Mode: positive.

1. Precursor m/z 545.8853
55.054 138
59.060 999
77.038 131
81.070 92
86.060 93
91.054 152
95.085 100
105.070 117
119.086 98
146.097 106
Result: Small ions: 146.097 C10H12N+, 119.086 C9H11+, 105.070 C8H9+, 95.085 C7H11+, 91.054 C7H7+, 86.060 C4H8NO+, 81.070 C6H9+, 77.038 C6H5+, 59.060 C2H7N2+, 55.054 C4H7+. Often a marker: 91.054 (benzyl or tropylium); isomers are possible. RT = 725 s

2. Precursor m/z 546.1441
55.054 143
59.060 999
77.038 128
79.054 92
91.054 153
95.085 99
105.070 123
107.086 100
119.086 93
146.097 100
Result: Small ions: 146.097 C10H12N+, 119.086 C9H11+, 107.086 C8H11+, 105.070 C8H9+, 95.085 C7H11+, 91.054 C7H7+, 79.054 C6H7+, 77.038 C6H5+, 59.060 C2H7N2+, 55.054 C4H7+. Often a marker: 91.054 (benzyl or tropylium); isomers are possible. RT = 725 s

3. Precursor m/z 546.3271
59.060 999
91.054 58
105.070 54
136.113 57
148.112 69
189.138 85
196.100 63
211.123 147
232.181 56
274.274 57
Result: Small ions: 148.112 C10H14N+, 136.113 C9H14N+, 105.070 C8H9+, 91.054 C7H7+, 59.060 C2H7N2+. RT = 727 s

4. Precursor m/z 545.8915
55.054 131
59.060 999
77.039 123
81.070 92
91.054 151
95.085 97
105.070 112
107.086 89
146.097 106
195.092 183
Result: Small ions: 146.097 C10H12N+, 107.086 C8H11+, 105.070 C8H9+, 95.085 C7H11+, 91.054 C7H7+, 81.070 C6H9+, 77.039 C6H5+, 59.060 C2H7N2+, 55.054 C4H7+. Often a marker: 91.054 (benzyl or tropylium); isomers are possible. RT = 727 s

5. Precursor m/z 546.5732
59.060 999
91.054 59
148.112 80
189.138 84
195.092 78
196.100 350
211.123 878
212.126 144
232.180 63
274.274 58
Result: Small ions: 148.112 C10H14N+, 91.054 C7H7+, 59.060 C2H7N2+. RT = 728 s

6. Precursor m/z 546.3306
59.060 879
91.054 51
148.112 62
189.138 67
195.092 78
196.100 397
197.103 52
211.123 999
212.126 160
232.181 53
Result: Small ions: 148.112 C10H14N+, 91.054 C7H7+, 59.060 C2H7N2+. RT = 729 s

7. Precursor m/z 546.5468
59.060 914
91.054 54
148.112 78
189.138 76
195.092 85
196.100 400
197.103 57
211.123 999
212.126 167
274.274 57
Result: Small ions: 148.112 C10H14N+, 91.054 C7H7+, 59.060 C2H7N2+. RT = 730 s

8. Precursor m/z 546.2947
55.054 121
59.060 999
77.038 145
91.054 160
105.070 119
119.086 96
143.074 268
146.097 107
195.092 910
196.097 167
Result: Small ions: 146.097 C10H12N+, 119.086 C9H11+, 105.070 C8H9+, 91.054 C7H7+, 77.038 C6H5+, 59.060 C2H7N2+, 55.054 C4H7+. Often a marker: 91.054 (benzyl or tropylium); isomers are possible. RT = 730 s

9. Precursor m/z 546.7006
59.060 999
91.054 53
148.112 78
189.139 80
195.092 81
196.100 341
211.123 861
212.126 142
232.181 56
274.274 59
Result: Small ions: 148.112 C10H14N+, 91.054 C7H7+, 59.060 C2H7N2+. RT = 731 s

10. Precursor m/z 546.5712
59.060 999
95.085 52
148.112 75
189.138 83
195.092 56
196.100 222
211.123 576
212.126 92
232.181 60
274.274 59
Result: Small ions: 148.112 C10H14N+, 95.085 C7H11+, 59.060 C2H7N2+. Ranked ion formulas (unconfirmed): C36H72N3+ (85% of fragment height). RT = 731 s

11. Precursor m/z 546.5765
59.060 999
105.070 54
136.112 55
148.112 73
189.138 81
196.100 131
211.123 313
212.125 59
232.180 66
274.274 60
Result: Small ions: 148.112 C10H14N+, 136.112 C9H14N+, 105.070 C8H9+, 59.060 C2H7N2+. RT = 732 s

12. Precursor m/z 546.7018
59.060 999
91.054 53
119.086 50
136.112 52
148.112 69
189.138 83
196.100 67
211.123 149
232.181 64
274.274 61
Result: Small ions: 148.112 C10H14N+, 136.112 C9H14N+, 119.086 C9H11+, 91.054 C7H7+, 59.060 C2H7N2+. RT = 733 s

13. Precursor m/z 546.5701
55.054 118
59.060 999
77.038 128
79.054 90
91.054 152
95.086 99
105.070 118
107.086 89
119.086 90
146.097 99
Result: Small ions: 146.097 C10H12N+, 119.086 C9H11+, 107.086 C8H11+, 105.070 C8H9+, 95.086 C7H11+, 91.054 C7H7+, 79.054 C6H7+, 77.038 C6H5+, 59.060 C2H7N2+, 55.054 C4H7+. Often a marker: 91.054 (benzyl or tropylium); isomers are possible. RT = 734 s

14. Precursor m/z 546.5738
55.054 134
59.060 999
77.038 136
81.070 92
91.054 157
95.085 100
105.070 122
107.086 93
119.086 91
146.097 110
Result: Small ions: 146.097 C10H12N+, 119.086 C9H11+, 107.086 C8H11+, 105.070 C8H9+, 95.085 C7H11+, 91.054 C7H7+, 81.070 C6H9+, 77.038 C6H5+, 59.060 C2H7N2+, 55.054 C4H7+. Often a marker: 91.054 (benzyl or tropylium); isomers are possible. RT = 735 s

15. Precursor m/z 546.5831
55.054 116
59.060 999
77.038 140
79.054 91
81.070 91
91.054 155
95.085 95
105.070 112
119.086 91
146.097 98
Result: Small ions: 146.097 C10H12N+, 119.086 C9H11+, 105.070 C8H9+, 95.085 C7H11+, 91.054 C7H7+, 81.070 C6H9+, 79.054 C6H7+, 77.038 C6H5+, 59.060 C2H7N2+, 55.054 C4H7+. Often a marker: 91.054 (benzyl or tropylium); isomers are possible. RT = 736 s

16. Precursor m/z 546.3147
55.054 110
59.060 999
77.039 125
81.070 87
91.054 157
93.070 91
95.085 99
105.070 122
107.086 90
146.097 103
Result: Small ions: 146.097 C10H12N+, 107.086 C8H11+, 105.070 C8H9+, 95.085 C7H11+, 93.070 C7H9+, 91.054 C7H7+, 81.070 C6H9+, 77.039 C6H5+, 59.060 C2H7N2+, 55.054 C4H7+. Often a marker: 91.054 (benzyl or tropylium); isomers are possible. Ranked ion formulas (unconfirmed): C33H44N3O2S+ (96% of fragment height). RT = 737 s

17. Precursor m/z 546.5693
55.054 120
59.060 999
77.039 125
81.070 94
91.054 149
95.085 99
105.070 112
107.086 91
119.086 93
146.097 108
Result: Small ions: 146.097 C10H12N+, 119.086 C9H11+, 107.086 C8H11+, 105.070 C8H9+, 95.085 C7H11+, 91.054 C7H7+, 81.070 C6H9+, 77.039 C6H5+, 59.060 C2H7N2+, 55.054 C4H7+. RT = 738 s

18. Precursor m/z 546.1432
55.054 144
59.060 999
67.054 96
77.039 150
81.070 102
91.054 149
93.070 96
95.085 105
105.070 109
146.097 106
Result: Small ions: 146.097 C10H12N+, 105.070 C8H9+, 95.085 C7H11+, 93.070 C7H9+, 91.054 C7H7+, 81.070 C6H9+, 77.039 C6H5+, 67.054 C5H7+, 59.060 C2H7N2+, 55.054 C4H7+. RT = 740 s

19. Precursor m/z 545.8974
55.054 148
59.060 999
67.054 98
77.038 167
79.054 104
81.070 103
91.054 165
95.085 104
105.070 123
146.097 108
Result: Small ions: 146.097 C10H12N+, 105.070 C8H9+, 95.085 C7H11+, 91.054 C7H7+, 81.070 C6H9+, 79.054 C6H7+, 77.038 C6H5+, 67.054 C5H7+, 59.060 C2H7N2+, 55.054 C4H7+. Often a marker: 91.054 (benzyl or tropylium); isomers are possible. RT = 742 s

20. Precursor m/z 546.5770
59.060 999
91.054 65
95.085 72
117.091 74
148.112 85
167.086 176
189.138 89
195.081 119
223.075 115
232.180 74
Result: Small ions: 148.112 C10H14N+, 117.091 C6H13O2+, 95.085 C7H11+, 91.054 C7H7+, 59.060 C2H7N2+. RT = 743 s

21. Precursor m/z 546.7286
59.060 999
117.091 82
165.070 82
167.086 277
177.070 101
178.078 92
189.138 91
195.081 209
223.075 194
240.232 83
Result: Small ions: 167.086 C13H11+, 117.091 C6H13O2+, 59.060 C2H7N2+. RT = 744 s

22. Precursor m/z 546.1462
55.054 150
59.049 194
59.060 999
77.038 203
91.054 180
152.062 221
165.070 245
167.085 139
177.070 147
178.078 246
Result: Small ions: 91.054 C7H7+, 77.038 C6H5+, 59.060 C2H7N2+, 59.049 C3H7O+, 55.054 C4H7+. Often a marker: 91.054 (benzyl or tropylium); isomers are possible. RT = 745 s

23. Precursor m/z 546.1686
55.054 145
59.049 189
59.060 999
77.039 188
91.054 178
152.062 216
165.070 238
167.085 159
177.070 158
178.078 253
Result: Small ions: 165.070 C13H9+, 91.054 C7H7+, 77.039 C6H5+, 59.060 C2H7N2+, 59.049 C3H7O+, 55.054 C4H7+. Often a marker: 91.054 (benzyl or tropylium); isomers are possible. Ranked ion formulas (unconfirmed): C29H28N3O6S+ (100% of fragment height). RT = 746 s

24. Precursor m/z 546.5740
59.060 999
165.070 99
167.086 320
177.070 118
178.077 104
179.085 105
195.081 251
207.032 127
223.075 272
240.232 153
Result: Small ions: 165.070 C13H9+, 59.060 C2H7N2+. RT = 746 s

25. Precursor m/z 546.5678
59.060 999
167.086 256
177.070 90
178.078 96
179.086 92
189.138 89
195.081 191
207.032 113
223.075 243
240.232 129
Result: Small ions: 59.060 C2H7N2+. RT = 747 s

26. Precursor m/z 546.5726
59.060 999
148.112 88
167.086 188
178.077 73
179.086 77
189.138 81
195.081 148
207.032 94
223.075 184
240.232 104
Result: Small ions: 148.112 C10H14N+, 59.060 C2H7N2+. RT = 748 s

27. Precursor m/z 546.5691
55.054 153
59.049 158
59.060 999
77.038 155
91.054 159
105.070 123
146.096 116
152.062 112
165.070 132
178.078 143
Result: Small ions: 165.070 C13H9+, 146.096 C10H12N+, 105.070 C8H9+, 91.054 C7H7+, 77.038 C6H5+, 59.060 C2H7N2+, 59.049 C3H7O+, 55.054 C4H7+. Often a marker: 91.054 (benzyl or tropylium); isomers are possible. RT = 748 s

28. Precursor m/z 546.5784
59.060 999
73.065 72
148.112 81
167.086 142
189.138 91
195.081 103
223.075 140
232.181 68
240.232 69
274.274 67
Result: Small ions: 148.112 C10H14N+, 73.065 C4H9O+, 59.060 C2H7N2+. RT = 748 s

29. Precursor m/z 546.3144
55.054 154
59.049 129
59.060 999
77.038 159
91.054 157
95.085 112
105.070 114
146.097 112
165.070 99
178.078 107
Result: Small ions: 165.070 C13H9+, 146.097 C10H12N+, 105.070 C8H9+, 95.085 C7H11+, 91.054 C7H7+, 77.038 C6H5+, 59.060 C2H7N2+, 59.049 C3H7O+, 55.054 C4H7+. Often a marker: 91.054 (benzyl or tropylium); isomers are possible. Ranked ion formulas (unconfirmed): C33H44N3O2S+ (96% of fragment height). RT = 749 s

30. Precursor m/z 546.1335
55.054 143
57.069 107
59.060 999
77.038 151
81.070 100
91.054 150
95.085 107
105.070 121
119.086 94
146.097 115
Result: Small ions: 146.097 C10H12N+, 119.086 C9H11+, 105.070 C8H9+, 95.085 C7H11+, 91.054 C7H7+, 81.070 C6H9+, 77.038 C6H5+, 59.060 C2H7N2+, 57.069 C4H9+, 55.054 C4H7+. RT = 749 s

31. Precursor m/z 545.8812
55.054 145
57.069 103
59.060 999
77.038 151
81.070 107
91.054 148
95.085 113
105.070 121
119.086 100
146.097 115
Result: Small ions: 146.097 C10H12N+, 119.086 C9H11+, 105.070 C8H9+, 95.085 C7H11+, 91.054 C7H7+, 81.070 C6H9+, 77.038 C6H5+, 59.060 C2H7N2+, 55.054 C4H7+. RT = 750 s

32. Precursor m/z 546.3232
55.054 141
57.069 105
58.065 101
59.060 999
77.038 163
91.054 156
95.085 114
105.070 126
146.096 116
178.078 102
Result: Small ions: 146.096 C10H12N+, 105.070 C8H9+, 95.085 C7H11+, 91.054 C7H7+, 77.038 C6H5+, 59.060 C2H7N2+, 58.065 C3H8N+, 57.069 C4H9+, 55.054 C4H7+. Often a marker: 91.054 (benzyl or tropylium); isomers are possible. RT = 751 s

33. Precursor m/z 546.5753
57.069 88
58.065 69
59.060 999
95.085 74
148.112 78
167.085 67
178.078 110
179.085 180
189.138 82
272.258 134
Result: Small ions: 148.112 C10H14N+, 95.085 C7H11+, 59.060 C2H7N2+, 58.065 C3H8N+. RT = 752 s

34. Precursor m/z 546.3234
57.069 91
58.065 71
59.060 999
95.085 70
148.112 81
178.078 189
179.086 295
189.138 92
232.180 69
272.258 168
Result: Small ions: 148.112 C10H14N+, 95.085 C7H11+, 59.060 C2H7N2+, 58.065 C3H8N+. RT = 753 s

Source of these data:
Study organism: Water
Material: drinking water passive sampler extract
Method: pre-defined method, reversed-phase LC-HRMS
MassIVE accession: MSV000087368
